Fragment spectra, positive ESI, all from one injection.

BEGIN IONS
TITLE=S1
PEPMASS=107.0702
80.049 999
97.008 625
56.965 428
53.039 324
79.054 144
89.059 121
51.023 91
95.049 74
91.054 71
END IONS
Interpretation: C4H11O3+; most likely C4H10O3 as [M+H]+. No structure assigned. Much of the strong signal is not assigned to this ion. Retention 6.8 min.

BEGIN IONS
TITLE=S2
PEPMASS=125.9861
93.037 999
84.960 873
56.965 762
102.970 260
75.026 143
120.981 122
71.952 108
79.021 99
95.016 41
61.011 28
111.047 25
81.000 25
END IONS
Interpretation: Reads as inorganic or metal-containing ion. Retention 6.8 min.

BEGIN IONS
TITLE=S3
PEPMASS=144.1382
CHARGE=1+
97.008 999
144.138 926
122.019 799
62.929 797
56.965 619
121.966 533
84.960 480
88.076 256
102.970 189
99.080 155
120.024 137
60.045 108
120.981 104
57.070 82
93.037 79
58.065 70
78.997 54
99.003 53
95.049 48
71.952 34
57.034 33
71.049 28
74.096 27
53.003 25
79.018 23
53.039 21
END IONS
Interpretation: C8H18NO+; most likely C8H17NO as [M+H]+. No structure assigned. Much of the strong signal is not assigned to this ion. Retention 6.8 min.

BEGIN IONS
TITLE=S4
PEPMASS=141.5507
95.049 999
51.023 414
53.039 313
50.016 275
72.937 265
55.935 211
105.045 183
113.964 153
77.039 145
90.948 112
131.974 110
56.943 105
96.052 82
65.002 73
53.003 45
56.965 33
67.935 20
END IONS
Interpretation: No confident match or formula. Retention 6.8 min.

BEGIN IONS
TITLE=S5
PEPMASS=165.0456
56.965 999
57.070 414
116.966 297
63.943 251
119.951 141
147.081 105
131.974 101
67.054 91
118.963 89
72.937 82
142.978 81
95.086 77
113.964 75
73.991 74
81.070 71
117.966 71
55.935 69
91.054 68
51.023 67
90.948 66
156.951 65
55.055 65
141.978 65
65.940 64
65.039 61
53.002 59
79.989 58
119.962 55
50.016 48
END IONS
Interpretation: Fragments with one fitting formula: 91.054 C7H7+, 65.039 C5H5+, 51.023 C4H3+. Retention 6.8 min.

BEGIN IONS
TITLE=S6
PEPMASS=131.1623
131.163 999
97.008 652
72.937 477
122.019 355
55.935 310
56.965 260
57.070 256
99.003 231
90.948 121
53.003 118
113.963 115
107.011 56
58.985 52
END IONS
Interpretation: Best ion formula, uncertain: C8H20N+. What was isolated is the M+1 isotope of that ion. Retention 6.8 min.

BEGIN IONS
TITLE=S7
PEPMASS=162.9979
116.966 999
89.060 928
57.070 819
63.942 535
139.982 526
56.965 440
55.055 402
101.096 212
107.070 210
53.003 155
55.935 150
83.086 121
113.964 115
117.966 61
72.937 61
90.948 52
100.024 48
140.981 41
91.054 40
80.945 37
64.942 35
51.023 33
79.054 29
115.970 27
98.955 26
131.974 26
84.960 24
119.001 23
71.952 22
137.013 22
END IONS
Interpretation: Reads as inorganic or metal-containing ion. A better scan would help confirm this. Retention 6.8 min.

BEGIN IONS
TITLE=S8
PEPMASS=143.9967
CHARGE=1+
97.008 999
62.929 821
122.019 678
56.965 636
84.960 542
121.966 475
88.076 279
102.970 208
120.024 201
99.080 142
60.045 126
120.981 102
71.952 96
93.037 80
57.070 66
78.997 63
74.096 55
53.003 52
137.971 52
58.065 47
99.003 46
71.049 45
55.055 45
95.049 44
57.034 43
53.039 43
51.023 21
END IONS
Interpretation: Reads as inorganic or metal-containing ion. A better scan would help confirm this. Retention 6.8 min.

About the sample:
Organism or sample type: Homo sapiens
MS platform: Q Exactive
Clinical group: first episode psychosis
Material: plasma
Dataset: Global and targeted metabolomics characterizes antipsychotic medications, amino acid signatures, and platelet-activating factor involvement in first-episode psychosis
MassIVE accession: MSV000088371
